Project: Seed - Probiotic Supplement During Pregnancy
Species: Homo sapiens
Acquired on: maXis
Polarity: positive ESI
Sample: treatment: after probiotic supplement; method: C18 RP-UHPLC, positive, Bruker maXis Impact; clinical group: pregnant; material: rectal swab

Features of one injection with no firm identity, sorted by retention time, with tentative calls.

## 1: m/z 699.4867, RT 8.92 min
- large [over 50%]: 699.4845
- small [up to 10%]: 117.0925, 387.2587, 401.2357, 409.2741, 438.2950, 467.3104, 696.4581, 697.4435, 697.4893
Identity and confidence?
Tentative composition C40H68NaO8+. A better scan would help confirm this.

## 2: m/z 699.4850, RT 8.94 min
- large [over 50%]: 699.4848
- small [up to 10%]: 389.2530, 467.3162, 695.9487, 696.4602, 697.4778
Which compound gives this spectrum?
Tentative composition C40H68NaO8+. A better scan would help confirm this.

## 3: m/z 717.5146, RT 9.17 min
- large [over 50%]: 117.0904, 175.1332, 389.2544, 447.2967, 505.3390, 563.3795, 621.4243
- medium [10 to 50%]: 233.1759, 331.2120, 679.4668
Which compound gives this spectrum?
Candidate ion formulas, none certain: C39H73O11+ 0.08.

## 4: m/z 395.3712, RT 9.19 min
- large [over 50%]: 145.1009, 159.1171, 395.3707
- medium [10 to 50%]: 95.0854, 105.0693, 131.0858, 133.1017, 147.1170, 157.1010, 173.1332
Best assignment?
Tentative composition C29H47+. Likely class: Steroids and steroid derivatives.
Peaks:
- 95.0854 = C7H11+
- 105.0693 = C8H9+
- 131.0858 = C10H11+
- 133.1017 = C10H13+
- 145.1009 = C11H13+
- 147.1170 = C11H15+
- 157.1010 = C12H13+
- 159.1171 = C12H15+
- 173.1332 = C13H17+
- 395.3707 = precursor
Possible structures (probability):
- Ikshusterol, CCC(CCC(C)C1CCC2C3C(O)C=C4CC(O)CCC4(C)C3CCC12C)C(C)C as [M+H-2H2O]+ 0.19
- Stigmast-4-ene-3,6-diol, CCC(CCC(C)C1CCC2C3CC(O)C4=CC(O)CCC4(C)C3CCC12C)C(C)C as [M+H-2H2O]+ 0.04
- CCC(CCC(C)C1CCC2C3C=CC4=CC=CCC4(C)C3CCC12C)C(C)C as [M+H]+ 0.04
- none of these 0.73

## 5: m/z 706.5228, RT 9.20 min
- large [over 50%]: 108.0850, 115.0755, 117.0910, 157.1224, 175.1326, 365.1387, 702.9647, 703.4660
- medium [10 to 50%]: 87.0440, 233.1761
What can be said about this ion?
Low-mass fragments fit 87.0440 C4H7O2+.

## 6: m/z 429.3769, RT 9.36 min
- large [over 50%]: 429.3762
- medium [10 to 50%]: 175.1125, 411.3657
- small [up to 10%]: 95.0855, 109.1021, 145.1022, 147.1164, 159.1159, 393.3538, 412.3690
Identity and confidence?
[M+H]+ of C29H48O2; a weak lead is CCC(CCC(C)C1CCC2C3C(=O)C=C4CC(O)CCC4(C)C3CCC12C)C(C)C or something close to it. Likely class: Steroids and steroid derivatives.
Peaks:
- 95.0855 = C7H11+
- 109.1021 = C8H13+
- 145.1022 = C11H13+
- 147.1164 = C11H15+
- 159.1159 = C12H15+
- 175.1125 = C12H15O+
- 393.3538 = C29H45+
- 411.3657 = C29H47O+
- 429.3762 = precursor
Possible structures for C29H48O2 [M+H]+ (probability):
- CCC(CCC(C)C1CCC2C3C(=O)C=C4CC(O)CCC4(C)C3CCC12C)C(C)C 0.24
- 6alpha-hydroxystigmast-4-en-3-one, CCC(CCC(C)C1CCC2C3CC(O)C4=CC(=O)CCC4(C)C3CCC12C)C(C)C 0.10
- CCC(CCC(C)C1CCC2C3C(C=O)=C4CC(O)CCC4(C)C3CCC12C)C(C)C 0.05
- none of these 0.61

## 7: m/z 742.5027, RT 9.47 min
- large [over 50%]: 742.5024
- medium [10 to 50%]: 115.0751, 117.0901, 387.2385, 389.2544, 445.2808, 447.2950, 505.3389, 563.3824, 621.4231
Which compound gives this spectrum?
Candidate ion formulas, none certain: C40H73NO9P+ 0.25.

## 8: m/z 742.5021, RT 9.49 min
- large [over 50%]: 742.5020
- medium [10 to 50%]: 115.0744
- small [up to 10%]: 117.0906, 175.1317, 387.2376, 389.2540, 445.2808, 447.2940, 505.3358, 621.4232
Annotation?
Candidate ion formulas, none certain: C40H73NO9P+ 0.26.

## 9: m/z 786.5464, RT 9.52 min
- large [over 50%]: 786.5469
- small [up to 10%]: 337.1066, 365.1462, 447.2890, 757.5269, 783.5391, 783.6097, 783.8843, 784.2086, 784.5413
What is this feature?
Tentative composition C44H78NNaO7P+. This ion alone may not settle the call.

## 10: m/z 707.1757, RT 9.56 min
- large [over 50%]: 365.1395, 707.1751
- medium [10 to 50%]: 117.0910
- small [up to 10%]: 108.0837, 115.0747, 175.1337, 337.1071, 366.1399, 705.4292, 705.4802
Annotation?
Likely siloxane background ion. A better scan would help confirm this.

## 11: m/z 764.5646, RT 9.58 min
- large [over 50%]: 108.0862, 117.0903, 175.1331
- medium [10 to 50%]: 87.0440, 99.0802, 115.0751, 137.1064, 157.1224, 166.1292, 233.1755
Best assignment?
Tentative composition C44H79NO7P+. A better scan would help confirm this.
Peaks:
- 87.0440 = C4H7O2+
- 99.0802 = C6H11O+
- 115.0751 = C6H11O2+
- 117.0903 = C6H13O2+
- 157.1224 = C9H17O2+
- 175.1331 = C9H19O3+
- 233.1755 = C12H25O4+

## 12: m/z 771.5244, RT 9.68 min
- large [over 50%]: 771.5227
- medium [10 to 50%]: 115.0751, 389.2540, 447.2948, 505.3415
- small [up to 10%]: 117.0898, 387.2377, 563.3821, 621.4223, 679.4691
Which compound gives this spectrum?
No annotation.

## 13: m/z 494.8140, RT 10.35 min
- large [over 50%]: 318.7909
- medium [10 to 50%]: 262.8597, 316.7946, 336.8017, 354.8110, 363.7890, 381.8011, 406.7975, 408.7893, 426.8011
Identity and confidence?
Likely inorganic or metal-containing ion.

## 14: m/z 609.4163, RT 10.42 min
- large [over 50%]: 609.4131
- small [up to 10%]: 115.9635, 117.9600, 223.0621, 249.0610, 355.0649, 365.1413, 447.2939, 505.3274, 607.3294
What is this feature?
Likely siloxane background ion. A better scan would help confirm this.

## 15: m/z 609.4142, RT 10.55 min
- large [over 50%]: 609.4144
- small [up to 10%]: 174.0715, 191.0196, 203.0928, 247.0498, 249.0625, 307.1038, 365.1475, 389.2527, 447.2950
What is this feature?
Likely siloxane background ion. A better scan would help confirm this.
